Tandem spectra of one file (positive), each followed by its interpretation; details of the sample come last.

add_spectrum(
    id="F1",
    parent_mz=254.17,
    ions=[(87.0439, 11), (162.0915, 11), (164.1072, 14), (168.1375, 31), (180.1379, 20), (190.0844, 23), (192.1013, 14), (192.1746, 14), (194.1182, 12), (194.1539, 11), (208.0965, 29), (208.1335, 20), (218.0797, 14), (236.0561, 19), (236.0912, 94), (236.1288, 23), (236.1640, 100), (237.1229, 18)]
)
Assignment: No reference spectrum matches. Formula: undetermined. RT = 127 s

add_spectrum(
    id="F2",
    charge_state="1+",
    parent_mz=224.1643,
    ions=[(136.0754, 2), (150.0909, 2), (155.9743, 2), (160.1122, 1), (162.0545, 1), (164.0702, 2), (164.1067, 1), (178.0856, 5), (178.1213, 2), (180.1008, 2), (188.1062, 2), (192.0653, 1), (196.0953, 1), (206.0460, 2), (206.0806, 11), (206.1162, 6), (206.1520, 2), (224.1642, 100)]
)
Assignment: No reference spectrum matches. Formula: undetermined. By mass alone: 164.1067 C10H14NO+, 150.0909 C9H12NO+, 136.0754 C8H10NO+. RT = 127 s

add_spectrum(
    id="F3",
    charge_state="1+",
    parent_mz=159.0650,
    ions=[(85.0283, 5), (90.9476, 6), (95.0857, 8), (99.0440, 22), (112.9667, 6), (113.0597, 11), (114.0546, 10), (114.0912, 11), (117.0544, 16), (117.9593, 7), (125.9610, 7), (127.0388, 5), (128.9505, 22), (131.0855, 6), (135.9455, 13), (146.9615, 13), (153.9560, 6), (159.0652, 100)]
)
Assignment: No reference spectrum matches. Formula: undetermined. By mass alone: 127.0388 C6H7O3+, 117.0544 C5H9O3+, 114.0546 C5H8NO2+, 113.0597 C6H9O2+, 99.0440 C5H7O2+, 85.0283 C4H5O2+. RT = 132 s

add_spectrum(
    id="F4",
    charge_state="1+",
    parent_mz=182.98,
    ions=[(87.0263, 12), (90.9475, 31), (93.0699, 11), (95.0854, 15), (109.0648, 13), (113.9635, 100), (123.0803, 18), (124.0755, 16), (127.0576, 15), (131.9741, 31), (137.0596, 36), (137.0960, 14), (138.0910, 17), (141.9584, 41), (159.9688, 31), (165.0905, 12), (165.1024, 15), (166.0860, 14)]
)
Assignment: Reads as inorganic or metal-containing ion. A better scan would help confirm this. Confidence 0.78. RT = 133 s

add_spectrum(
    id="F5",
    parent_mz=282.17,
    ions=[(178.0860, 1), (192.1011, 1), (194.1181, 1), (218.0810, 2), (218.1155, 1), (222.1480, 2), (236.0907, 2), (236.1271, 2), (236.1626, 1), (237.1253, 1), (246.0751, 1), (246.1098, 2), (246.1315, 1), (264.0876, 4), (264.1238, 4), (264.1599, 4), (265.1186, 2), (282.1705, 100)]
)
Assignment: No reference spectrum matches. Formula: undetermined. RT = 134 s

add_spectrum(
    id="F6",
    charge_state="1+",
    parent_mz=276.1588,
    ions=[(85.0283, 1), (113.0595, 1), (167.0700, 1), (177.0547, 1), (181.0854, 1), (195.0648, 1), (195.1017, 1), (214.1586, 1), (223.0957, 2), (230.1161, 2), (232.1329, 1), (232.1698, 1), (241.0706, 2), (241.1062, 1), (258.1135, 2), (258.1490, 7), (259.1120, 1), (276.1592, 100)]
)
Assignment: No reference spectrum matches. Formula: undetermined. By mass alone: 113.0595 C6H9O2+, 85.0283 C4H5O2+. RT = 134 s

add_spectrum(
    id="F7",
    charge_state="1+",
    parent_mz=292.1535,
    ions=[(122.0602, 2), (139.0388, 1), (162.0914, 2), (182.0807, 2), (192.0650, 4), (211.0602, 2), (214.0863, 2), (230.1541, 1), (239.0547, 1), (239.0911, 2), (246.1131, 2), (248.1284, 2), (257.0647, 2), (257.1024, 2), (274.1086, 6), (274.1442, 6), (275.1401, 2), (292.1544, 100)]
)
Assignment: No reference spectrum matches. Formula: undetermined. By mass alone: 139.0388 C7H7O3+, 122.0602 C7H8NO+. RT = 135 s

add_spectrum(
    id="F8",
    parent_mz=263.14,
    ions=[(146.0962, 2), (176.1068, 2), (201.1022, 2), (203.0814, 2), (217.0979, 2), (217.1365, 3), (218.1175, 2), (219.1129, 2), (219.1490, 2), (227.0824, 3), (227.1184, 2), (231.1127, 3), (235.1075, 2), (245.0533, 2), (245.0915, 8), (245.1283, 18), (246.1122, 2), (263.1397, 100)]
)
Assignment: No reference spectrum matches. Formula: undetermined. By mass alone: 146.0962 C10H12N+. RT = 136 s
